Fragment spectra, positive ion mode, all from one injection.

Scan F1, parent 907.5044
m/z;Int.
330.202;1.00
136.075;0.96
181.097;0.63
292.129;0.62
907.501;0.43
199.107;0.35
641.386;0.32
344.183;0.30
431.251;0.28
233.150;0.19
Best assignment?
No confident formula. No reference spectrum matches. Retention 4.1 min.

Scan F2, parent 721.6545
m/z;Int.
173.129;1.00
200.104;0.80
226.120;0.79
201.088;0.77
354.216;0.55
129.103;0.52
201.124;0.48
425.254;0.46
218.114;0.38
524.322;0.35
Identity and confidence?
No confident formula. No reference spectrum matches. Retention 3.4 min.

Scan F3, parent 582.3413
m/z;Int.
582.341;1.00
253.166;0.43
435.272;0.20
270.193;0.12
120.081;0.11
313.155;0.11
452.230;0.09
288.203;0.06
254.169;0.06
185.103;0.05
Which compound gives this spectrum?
No confident formula. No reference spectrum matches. Retention 3.5 min.

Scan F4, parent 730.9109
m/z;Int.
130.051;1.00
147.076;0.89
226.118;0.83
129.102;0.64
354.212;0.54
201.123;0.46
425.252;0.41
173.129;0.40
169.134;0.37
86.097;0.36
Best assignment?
Fragments with one fitting formula: 169.134 C9H17N2O+, 147.076 C5H11N2O3+, 86.097 C5H12N+. Possible markers: 86.097 (leucine or isoleucine immonium). No confident formula. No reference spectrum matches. Retention 3.5 min.

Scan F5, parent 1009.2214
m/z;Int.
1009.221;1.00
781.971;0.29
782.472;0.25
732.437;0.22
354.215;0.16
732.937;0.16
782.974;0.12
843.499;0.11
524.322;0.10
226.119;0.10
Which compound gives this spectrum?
No confident formula. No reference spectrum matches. Retention 3.6 min.

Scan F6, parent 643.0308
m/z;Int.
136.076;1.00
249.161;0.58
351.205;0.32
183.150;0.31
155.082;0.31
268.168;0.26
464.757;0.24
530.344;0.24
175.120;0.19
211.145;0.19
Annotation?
Fragments with one fitting formula: 136.076 C8H10NO+. Possible markers: 136.076 (tyrosine immonium). No confident formula. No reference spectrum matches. Retention 3.7 min.

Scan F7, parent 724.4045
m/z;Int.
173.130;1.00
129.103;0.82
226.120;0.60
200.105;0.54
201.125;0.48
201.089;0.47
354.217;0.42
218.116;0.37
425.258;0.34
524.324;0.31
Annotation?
No confident formula. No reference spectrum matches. Retention 3.3 min.

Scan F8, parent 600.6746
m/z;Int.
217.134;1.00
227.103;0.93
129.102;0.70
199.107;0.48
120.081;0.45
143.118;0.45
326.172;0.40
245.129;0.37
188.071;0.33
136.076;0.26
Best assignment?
Fragments with one fitting formula: 143.118 C7H15N2O+, 136.076 C8H10NO+. Possible markers: 136.076 (tyrosine immonium). No confident formula. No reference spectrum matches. Retention 3.7 min.

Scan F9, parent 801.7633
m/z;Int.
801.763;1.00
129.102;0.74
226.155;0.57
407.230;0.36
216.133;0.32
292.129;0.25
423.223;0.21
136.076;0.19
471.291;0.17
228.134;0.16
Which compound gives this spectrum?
Fragments with one fitting formula: 136.076 C8H10NO+. Possible markers: 136.076 (tyrosine immonium). No confident formula. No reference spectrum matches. Retention 2.9 min.

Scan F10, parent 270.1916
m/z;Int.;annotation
253.165;1.00;C12H21N4O2+ (loss of NH3)
183.148;0.49;C10H19N2O+ (loss of C2H5N3O)
211.144;0.44;C11H19N2O2+ (loss of CH5N3)
185.103;0.42;C7H13N4O2+ (loss of C5H11N)
194.118;0.42;
143.081;0.25;C6H11N2O2+
112.086;0.21;C5H10N3+
236.138;0.15;
86.097;0.14;C5H12N+
126.055;0.13;C6H8NO2+
What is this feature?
Best ion formula, uncertain: C12H24N5O2+. Retention 2.8 min.

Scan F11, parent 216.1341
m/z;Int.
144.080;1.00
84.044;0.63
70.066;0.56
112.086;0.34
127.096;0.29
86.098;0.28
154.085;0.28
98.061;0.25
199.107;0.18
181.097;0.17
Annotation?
Likely formula C9H17N3O3 ([M+H]+, ion C9H18N3O3+). Retention 1.6 min.

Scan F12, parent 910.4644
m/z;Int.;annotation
910.463;1.00;precursor
585.302;0.66;
727.366;0.53;
253.120;0.35;C13H13N6+
727.863;0.35;
372.154;0.34;
243.110;0.33;C10H11N8+
200.104;0.32;
182.082;0.32;C9H12NO3+
819.424;0.29;
Which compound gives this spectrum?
Best ion formula, uncertain: C44H64N9O12+. Another ion of the same compound would help confirm this. Retention 3.4 min.

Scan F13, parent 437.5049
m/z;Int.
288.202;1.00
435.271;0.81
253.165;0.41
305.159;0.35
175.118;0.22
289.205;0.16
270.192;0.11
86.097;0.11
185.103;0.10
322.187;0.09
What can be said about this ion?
Fragments with one fitting formula: 86.097 C5H12N+. No confident formula. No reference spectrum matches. Retention 2.8 min.

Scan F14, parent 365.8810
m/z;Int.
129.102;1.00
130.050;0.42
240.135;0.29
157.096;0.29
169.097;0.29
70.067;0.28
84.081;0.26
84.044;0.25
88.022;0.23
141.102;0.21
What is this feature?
Fragments with one fitting formula: 141.102 C7H13N2O+, 130.050 C5H8NO3+, 84.081 C5H10N+, 84.044 C4H6NO+. Possible markers: 84.081 (lysine or pipecolate immonium), 84.044 (glutamate or glutamine fragment). No confident formula. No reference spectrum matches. Retention 0.7 min.

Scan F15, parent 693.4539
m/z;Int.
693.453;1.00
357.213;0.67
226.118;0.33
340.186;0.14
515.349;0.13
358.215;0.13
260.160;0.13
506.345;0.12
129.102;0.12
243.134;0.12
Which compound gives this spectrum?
No confident formula. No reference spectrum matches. Retention 3.0 min.

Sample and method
Sample origin: Mus musculus
Instrument: impact
Preparation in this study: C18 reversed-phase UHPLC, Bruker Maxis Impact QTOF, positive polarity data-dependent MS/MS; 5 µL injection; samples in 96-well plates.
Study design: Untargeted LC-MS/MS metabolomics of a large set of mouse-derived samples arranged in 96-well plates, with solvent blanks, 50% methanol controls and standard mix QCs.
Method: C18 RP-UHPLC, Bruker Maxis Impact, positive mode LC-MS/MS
Tags: GNPS, Metabolomics, mus musculus
Repository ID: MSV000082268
